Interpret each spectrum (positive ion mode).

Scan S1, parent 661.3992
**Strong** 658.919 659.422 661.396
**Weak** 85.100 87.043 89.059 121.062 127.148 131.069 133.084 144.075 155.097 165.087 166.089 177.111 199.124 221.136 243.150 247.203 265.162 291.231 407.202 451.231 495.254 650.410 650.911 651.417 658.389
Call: By mass alone: 89.059 C4H9O2+, 87.043 C4H7O2+, 85.100 C6H13+. Commonly read as 89.059 (polyethylene glycol unit), though other structures fit. Observed at 6.3 min.

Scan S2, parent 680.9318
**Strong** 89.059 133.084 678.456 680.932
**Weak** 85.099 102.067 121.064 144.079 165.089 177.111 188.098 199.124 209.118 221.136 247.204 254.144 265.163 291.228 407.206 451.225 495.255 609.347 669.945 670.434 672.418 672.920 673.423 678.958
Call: By mass alone: 89.059 C4H9O2+, 85.099 C6H13+. Commonly read as 89.059 (polyethylene glycol unit), though other structures fit. Observed at 6.3 min.

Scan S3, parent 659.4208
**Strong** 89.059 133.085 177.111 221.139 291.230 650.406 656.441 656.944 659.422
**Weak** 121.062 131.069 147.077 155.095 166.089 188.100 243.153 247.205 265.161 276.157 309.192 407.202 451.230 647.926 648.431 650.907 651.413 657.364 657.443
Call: By mass alone: 89.059 C4H9O2+. Commonly read as 89.059 (polyethylene glycol unit), though other structures fit. Observed at 6.3 min.

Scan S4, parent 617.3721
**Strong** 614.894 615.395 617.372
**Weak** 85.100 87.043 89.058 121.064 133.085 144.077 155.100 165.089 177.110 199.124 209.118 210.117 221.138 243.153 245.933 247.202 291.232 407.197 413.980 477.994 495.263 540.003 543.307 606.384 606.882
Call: By mass alone: 89.058 C4H9O2+, 87.043 C4H7O2+, 85.100 C6H13+. Commonly read as 89.058 (polyethylene glycol unit), though other structures fit. Observed at 6.3 min.

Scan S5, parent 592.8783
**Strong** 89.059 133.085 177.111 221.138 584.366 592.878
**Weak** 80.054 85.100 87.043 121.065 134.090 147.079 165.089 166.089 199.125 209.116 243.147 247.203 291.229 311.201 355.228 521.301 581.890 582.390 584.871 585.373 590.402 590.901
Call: By mass alone: 89.059 C4H9O2+, 87.043 C4H7O2+, 85.100 C6H13+. Commonly read as 89.059 (polyethylene glycol unit), though other structures fit. Observed at 6.3 min.

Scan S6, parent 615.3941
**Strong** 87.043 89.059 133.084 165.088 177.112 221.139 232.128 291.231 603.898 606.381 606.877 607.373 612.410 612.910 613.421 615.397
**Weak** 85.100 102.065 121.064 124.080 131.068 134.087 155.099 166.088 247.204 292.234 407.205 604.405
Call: By mass alone: 89.059 C4H9O2+, 87.043 C4H7O2+, 85.100 C6H13+. Commonly read as 89.059 (polyethylene glycol unit), though other structures fit. Observed at 6.3 min.

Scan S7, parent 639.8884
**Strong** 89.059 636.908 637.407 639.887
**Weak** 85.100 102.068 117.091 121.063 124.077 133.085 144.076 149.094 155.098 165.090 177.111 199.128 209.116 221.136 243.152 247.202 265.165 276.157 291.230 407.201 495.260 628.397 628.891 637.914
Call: By mass alone: 89.059 C4H9O2+, 85.100 C6H13+. Commonly read as 89.059 (polyethylene glycol unit), though other structures fit. Observed at 6.3 min.

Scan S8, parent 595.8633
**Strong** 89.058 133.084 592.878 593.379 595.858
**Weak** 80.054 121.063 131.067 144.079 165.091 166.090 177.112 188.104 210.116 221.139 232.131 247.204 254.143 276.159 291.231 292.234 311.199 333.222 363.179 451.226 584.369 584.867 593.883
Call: By mass alone: 89.058 C4H9O2+. Commonly read as 89.058 (polyethylene glycol unit), though other structures fit. Observed at 6.3 min.

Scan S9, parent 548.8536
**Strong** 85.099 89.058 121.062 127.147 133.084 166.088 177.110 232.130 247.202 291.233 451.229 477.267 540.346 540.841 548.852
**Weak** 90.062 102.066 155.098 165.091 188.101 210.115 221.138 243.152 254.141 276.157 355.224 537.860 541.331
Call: By mass alone: 127.147 C9H19+, 89.058 C4H9O2+, 85.099 C6H13+. Commonly read as 89.058 (polyethylene glycol unit), though other structures fit. Observed at 6.3 min.

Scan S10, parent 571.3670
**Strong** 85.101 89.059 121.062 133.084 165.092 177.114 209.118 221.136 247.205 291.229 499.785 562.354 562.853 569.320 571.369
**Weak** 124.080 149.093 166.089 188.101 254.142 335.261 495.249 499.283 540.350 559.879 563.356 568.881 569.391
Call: Tentative composition C27H55O12+. A better scan would help confirm this. Estimated probability 0.88. Observed at 6.3 min.

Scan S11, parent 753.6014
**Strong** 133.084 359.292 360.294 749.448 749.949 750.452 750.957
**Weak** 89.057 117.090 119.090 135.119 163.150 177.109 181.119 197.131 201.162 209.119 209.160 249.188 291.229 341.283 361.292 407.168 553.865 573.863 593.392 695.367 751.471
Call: Composition C48H81O6+; not identified further. Some main peaks are unassigned, so the spectrum may be mixed. Observed at 6.3 min.

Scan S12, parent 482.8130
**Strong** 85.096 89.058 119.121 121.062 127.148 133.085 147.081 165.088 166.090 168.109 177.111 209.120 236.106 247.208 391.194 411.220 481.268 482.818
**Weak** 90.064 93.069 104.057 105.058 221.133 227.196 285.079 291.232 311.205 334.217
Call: By mass alone: 127.148 C9H19+, 89.058 C4H9O2+. Commonly read as 89.058 (polyethylene glycol unit), though other structures fit. Observed at 6.3 min.

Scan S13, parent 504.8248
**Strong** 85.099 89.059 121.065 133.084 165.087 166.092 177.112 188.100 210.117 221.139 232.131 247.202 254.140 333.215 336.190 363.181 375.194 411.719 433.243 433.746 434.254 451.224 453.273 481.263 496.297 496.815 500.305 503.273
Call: By mass alone: 89.059 C4H9O2+, 85.099 C6H13+. Commonly read as 89.059 (polyethylene glycol unit), though other structures fit. Observed at 6.4 min.

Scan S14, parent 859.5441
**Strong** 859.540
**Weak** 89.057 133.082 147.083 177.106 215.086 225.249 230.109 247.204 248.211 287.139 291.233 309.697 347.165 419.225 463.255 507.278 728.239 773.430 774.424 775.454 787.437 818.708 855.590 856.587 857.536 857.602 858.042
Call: Tentative composition C43H80NaO15+. A better scan would help confirm this. Observed at 6.4 min.

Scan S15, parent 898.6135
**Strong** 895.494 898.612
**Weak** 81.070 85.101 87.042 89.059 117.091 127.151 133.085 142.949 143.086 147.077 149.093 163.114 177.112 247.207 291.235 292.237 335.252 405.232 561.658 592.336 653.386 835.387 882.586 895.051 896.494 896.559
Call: Tentative composition C45H88NO16+. A better scan would help confirm this. Estimated probability 0.71. Observed at 6.4 min.

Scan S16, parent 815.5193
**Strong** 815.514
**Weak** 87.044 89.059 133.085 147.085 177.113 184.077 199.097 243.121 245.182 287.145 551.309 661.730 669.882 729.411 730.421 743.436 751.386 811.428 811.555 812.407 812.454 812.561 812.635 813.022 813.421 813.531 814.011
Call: By mass alone: 89.059 C4H9O2+, 87.044 C4H7O2+. Commonly read as 89.059 (polyethylene glycol unit), though other structures fit. Observed at 6.4 min.

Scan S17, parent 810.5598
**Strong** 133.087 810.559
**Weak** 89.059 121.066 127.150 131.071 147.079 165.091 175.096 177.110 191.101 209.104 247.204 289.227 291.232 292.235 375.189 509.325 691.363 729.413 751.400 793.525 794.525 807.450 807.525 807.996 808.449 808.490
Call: Tentative composition C41H80NO14+. A better scan would help confirm this. Estimated probability 0.69. Observed at 6.4 min.

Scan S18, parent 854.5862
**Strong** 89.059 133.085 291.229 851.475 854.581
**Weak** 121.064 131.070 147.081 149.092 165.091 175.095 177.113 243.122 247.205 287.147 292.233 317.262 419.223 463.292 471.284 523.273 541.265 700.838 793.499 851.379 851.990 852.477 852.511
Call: Tentative composition C43H84NO15+. A better scan would help confirm this. Estimated probability 0.72. Observed at 6.4 min.

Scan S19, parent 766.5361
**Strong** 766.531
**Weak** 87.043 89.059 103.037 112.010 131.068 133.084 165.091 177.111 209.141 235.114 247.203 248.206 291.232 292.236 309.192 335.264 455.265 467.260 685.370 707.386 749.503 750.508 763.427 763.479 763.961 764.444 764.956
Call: Tentative composition C39H76NO13+. Estimated probability 0.59. Observed at 6.4 min.

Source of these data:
Sample origin: Homo sapiens
Acquired on: maXis
Study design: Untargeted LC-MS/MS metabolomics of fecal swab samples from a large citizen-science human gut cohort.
Material: feces
Extract: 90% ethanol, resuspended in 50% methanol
Clinical group: unhealthy (not otherwise specified)
Project: AmericanGut3K dataset
